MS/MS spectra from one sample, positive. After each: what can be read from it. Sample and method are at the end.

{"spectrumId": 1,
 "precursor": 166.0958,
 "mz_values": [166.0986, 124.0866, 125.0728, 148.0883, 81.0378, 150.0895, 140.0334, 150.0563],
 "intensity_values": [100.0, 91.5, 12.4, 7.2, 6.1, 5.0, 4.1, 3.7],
 "ion": ["C8H12N3O+ precursor", "C6H10N3+ (loss of C2H2O)", "", "C8H10N3+ (loss of H2O)", "", "", "", ""]}
Assignment: Likely formula C8H11N3O ([M+H]+, ion C8H12N3O+). Estimated probability 0.88. RT 7.0 min.
Candidates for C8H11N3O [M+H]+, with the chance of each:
CC(=O)Nc1ccc(C)c(N)n1 (in silico), p=8%
CC(=O)Nc1cc(C)cc(N)n1 (in silico), p=4%
CC(=O)Nc1nc(N)ccc1C (in silico), p=3%
something else, p=85%

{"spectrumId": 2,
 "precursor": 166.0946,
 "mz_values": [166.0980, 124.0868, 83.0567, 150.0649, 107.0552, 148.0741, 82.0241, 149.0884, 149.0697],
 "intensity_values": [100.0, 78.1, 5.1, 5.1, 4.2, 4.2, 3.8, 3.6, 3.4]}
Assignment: Formula candidates: C6H13N3NaO+ 0.12. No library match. RT 7.1 min.

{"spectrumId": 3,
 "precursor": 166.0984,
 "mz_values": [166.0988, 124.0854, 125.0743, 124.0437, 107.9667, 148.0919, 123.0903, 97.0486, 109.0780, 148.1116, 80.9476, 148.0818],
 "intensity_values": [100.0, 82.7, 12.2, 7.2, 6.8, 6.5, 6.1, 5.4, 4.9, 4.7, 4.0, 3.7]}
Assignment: Tentative composition C8H12N3O+. This scan alone may not settle the call. RT 7.2 min.

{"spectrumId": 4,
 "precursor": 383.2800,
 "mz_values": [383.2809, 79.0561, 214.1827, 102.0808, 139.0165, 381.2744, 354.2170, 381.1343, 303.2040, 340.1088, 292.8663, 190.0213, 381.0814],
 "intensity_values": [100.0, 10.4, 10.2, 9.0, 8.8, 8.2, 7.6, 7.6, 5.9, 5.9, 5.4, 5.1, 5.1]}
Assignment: Tentative composition C22H39O5+. This scan alone may not settle the call. RT 7.2 min.

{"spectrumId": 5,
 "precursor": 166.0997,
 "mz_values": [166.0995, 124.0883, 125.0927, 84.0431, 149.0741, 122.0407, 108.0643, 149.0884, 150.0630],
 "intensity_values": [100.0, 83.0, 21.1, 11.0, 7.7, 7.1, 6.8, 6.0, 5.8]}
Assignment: Precursor loses C2H2O to 124.0883. Formula: undetermined. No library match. RT 7.3 min.

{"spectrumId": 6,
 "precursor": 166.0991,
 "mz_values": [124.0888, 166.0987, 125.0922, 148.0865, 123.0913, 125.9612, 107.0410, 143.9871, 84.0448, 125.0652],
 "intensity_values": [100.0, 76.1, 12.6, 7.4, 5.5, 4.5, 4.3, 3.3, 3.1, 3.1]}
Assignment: Likely formula C8H11N3O ([M+H]+, ion C8H12N3O+). RT 7.7 min.

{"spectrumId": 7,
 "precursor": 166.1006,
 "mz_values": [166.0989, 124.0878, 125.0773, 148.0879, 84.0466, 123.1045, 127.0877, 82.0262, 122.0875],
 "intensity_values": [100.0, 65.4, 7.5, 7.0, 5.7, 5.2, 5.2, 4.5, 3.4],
 "ion": ["C8H12N3O+ precursor", "C6H10N3+ (loss of C2H2O)", "", "C8H10N3+ (loss of H2O)", "", "", "C6H11N2O+ (loss of C2HN)", "", ""]}
Assignment: Likely formula C8H11N3O ([M+H]+, ion C8H12N3O+). Estimated probability 0.80. RT 7.7 min.
Candidates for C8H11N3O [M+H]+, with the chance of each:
CC(=O)Nc1ccc(C)c(N)n1 (in silico), p=8%
N-(2,4-diaminophenyl)acetamide, CC(=O)Nc1ccc(N)cc1N, p=8%
CC(=O)Nc1nc(N)ccc1C (in silico), p=4%
CC(=O)Nc1cc(C)cc(N)n1 (in silico), p=4%
something else, p=76%

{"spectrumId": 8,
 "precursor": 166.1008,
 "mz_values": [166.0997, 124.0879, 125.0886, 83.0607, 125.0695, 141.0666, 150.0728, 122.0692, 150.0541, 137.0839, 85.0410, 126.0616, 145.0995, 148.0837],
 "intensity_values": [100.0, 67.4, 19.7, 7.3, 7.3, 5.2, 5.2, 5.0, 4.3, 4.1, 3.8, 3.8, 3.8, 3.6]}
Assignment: Small ions: 85.0410 C3H5N2O+. Formula: undetermined. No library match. RT 7.7 min.

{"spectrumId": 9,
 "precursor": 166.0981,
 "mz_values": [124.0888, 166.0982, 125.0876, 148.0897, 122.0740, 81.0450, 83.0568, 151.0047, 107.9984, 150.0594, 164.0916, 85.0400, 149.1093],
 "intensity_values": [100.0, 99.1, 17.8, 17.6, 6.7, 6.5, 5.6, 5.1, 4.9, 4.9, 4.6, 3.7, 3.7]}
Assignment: Tentative composition C8H12N3O+. This scan alone may not settle the call. RT 7.8 min.

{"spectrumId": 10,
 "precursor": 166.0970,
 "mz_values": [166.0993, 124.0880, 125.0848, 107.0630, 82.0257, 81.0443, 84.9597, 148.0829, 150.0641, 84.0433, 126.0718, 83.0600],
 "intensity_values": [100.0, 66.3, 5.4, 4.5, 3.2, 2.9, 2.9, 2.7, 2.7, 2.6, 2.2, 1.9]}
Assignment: Formula candidates: C8H12N3O+ 0.78. If right, neutral C8H11N3O, [M+H]+. If C8H12N3O+: main product ions: 124.0880 C6H10N3+, 81.0443 C4H5N2+. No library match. RT 7.8 min.

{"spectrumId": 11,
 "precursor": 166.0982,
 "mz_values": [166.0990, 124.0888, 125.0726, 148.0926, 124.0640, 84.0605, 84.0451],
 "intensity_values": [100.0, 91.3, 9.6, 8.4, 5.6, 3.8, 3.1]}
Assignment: Likely formula C8H11N3O ([M+H]+, ion C8H12N3O+). RT 7.8 min.

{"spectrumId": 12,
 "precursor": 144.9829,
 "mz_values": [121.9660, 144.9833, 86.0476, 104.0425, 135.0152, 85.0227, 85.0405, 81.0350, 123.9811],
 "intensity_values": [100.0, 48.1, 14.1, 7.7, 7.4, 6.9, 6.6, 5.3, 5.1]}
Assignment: Tentative composition C5H2N2NaS+. Some main peaks are unassigned, so the spectrum may be mixed. RT 8.0 min.

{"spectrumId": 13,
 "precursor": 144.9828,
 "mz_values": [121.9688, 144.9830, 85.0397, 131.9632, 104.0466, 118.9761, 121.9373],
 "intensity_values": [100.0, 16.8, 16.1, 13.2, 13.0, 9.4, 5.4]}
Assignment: Tentative composition C5H2N2NaS+. This scan alone may not settle the call. Some main peaks are unassigned, so the spectrum may be mixed. RT 8.0 min.

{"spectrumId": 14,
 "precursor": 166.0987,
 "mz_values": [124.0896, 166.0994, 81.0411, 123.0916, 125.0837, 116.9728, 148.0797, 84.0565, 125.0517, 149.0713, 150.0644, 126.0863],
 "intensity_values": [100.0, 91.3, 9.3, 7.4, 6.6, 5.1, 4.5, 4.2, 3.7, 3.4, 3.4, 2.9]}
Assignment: Formula candidates: C8H12N3O+ 0.66. If right, neutral C8H11N3O, [M+H]+. If C8H12N3O+: main product ions: 123.0916 C7H11N2+, 84.0565 C3H6N3+. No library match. RT 8.1 min.

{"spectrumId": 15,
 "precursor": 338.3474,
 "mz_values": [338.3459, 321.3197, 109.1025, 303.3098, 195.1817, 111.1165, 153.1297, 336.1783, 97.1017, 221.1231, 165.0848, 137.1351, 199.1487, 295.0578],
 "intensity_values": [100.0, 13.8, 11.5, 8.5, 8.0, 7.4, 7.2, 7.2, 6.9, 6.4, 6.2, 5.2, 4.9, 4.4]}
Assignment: Precursor loses NH3 to 321.3197, H2O + NH3 to 303.3098. Small ions: 111.1165 C8H15+, 109.1025 C8H13+, 97.1017 C7H13+. Formula: undetermined. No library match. RT 8.3 min.

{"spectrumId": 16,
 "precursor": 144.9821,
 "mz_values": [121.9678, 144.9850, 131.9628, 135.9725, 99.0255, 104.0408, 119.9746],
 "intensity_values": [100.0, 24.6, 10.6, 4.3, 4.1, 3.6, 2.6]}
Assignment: Likely inorganic or metal-containing ion. Estimated probability 0.80. RT 8.3 min.

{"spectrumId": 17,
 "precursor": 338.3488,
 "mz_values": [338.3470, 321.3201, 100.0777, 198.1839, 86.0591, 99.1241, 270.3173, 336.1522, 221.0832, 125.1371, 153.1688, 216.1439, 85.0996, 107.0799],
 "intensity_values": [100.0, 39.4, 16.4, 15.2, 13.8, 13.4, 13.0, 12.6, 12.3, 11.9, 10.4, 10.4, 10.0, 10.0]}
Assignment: Small ions: 86.0591 C4H8NO+. Formula: undetermined. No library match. RT 8.3 min.

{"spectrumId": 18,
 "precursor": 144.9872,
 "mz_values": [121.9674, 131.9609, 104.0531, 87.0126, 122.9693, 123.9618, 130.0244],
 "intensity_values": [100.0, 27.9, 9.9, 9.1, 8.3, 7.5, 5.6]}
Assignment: Likely inorganic or metal-containing ion. Estimated probability 0.80. RT 8.4 min.

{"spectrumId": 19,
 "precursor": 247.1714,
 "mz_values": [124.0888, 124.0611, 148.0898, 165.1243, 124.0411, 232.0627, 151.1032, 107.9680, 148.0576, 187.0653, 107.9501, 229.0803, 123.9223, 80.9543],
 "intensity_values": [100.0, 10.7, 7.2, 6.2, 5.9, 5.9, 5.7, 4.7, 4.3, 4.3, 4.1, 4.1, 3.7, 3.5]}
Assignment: Tentative composition C16H23O2+. This scan alone may not settle the call. Estimated probability 0.82. RT 8.5 min.

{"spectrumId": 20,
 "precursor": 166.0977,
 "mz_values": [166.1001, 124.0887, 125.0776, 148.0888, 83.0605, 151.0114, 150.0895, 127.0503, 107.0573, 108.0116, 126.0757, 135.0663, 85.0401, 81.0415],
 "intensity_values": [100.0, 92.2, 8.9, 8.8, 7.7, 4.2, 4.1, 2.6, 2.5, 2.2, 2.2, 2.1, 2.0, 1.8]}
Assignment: Small ions: 83.0605 C4H7N2+. Formula candidates: C8H12N3O+ 0.61. If right, neutral C8H11N3O, [M+H]+. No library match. RT 8.5 min.

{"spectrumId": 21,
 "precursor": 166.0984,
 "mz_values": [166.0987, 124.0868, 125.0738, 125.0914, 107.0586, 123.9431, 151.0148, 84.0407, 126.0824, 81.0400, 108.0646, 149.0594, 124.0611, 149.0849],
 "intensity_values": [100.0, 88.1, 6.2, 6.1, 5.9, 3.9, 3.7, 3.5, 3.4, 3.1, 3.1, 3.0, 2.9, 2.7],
 "ion": ["C8H12N3O+ precursor", "C6H10N3+ (loss of C2H2O)", "", "", "", "", "", "", "", "", "", "", "", ""]}
Assignment: Likely formula C8H11N3O ([M+H]+, ion C8H12N3O+). This scan alone may not settle the call. Estimated probability 0.77. RT 8.5 min.

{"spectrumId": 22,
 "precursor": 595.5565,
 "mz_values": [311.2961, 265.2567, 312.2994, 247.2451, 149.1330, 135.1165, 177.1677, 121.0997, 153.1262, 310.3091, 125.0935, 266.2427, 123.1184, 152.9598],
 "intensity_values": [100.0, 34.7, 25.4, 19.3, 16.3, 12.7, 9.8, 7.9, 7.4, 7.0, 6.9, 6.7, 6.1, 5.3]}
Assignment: Small ions: 149.1330 C11H17+, 135.1165 C10H15+. Formula: undetermined. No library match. RT 8.5 min.

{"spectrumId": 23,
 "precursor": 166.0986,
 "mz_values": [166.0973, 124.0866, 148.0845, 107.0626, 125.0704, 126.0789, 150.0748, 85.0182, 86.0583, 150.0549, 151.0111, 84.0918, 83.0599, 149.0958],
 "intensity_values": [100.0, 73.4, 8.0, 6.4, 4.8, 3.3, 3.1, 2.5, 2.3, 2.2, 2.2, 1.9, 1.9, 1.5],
 "ion": ["C8H12N3O+ precursor", "C6H10N3+ (loss of C2H2O)", "", "", "C6H9N2O+ (loss of C2H3N)", "", "", "", "", "", "", "", "", ""]}
Assignment: Likely formula C8H11N3O ([M+H]+, ion C8H12N3O+). Estimated probability 0.81. RT 8.7 min.
Candidates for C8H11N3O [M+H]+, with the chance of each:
N-(2,4-diaminophenyl)acetamide, CC(=O)Nc1ccc(N)cc1N, p=6%
CC(=O)Nc1ccc(C)c(N)n1 (in silico), p=5%
CC(=O)Nc1nc(N)ccc1C (in silico), p=4%
CC(=O)Nc1cc(C)cc(N)n1 (in silico), p=4%
something else, p=81%

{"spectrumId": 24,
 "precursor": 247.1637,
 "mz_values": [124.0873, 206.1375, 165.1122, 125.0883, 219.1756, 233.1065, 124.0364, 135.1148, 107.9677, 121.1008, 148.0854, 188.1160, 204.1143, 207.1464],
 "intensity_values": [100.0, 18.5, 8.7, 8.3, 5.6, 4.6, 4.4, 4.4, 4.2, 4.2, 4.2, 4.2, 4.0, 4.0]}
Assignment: The ion at 124.0873 would be the monomer if this is a proton-bound dimer. Formula candidates: C11H23N2O4+ 0.08. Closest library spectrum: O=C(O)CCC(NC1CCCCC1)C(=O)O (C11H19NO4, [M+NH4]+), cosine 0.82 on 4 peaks; too weak to name it. RT 8.7 min.

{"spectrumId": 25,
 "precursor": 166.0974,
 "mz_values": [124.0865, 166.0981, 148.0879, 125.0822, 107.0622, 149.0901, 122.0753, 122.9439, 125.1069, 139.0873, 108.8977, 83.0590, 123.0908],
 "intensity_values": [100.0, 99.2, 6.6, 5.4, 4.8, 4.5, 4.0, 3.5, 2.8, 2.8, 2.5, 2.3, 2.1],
 "ion": ["C6H10N3+ (loss of C2H2O)", "C8H12N3O+ precursor", "C8H10N3+ (loss of H2O)", "", "", "", "", "", "", "", "", "", ""]}
Assignment: Likely formula C8H11N3O ([M+H]+, ion C8H12N3O+). Estimated probability 0.86. RT 8.8 min.
Candidates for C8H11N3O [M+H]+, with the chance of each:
N-(2,5-dimethylpyrimidin-4-yl)acetamide, CC(=O)Nc1nc(C)ncc1C (in silico), p=9%
CC(=O)Nc1cnc(C)nc1C (in silico), p=4%
CC(=O)Nc1nc(C)cnc1C (in silico), p=4%
something else, p=83%

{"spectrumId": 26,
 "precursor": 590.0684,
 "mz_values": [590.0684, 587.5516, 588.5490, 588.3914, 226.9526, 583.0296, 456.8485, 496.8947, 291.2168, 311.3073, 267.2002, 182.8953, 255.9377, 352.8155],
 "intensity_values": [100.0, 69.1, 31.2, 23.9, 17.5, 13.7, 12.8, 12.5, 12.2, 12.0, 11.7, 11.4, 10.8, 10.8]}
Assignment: Likely inorganic or metal-containing ion. This scan alone may not settle the call. Estimated probability 0.78. RT 8.8 min.

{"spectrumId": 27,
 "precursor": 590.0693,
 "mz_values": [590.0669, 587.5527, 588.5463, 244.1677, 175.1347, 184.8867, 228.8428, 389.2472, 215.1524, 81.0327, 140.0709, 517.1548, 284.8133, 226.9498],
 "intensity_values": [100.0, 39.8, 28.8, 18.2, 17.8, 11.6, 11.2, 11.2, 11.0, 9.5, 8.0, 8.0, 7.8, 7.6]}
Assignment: Likely inorganic or metal-containing ion. This scan alone may not settle the call. Estimated probability 0.78. RT 8.8 min.

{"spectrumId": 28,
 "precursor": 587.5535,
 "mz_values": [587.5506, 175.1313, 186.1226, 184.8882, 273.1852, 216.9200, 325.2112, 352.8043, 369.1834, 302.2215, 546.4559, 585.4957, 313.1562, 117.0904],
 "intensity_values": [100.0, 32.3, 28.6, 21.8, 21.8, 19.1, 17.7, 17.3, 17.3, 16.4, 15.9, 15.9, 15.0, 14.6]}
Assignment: Tentative composition C36H72N2NaO2+. Another ion of the same compound would help confirm this. Some main peaks are unassigned, so the spectrum may be mixed. RT 8.8 min.

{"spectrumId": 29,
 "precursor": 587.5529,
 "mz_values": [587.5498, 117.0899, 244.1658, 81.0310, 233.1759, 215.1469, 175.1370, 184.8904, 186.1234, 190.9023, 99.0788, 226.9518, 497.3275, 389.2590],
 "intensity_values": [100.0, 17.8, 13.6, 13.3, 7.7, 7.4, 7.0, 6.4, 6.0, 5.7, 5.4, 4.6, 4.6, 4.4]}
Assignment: Tentative composition C36H72N2NaO2+. Another ion of the same compound would help confirm this. RT 8.9 min.

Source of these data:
Acquired on: impact
Run type: blank
Method: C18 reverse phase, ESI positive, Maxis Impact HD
Study: Malawi Legume Study
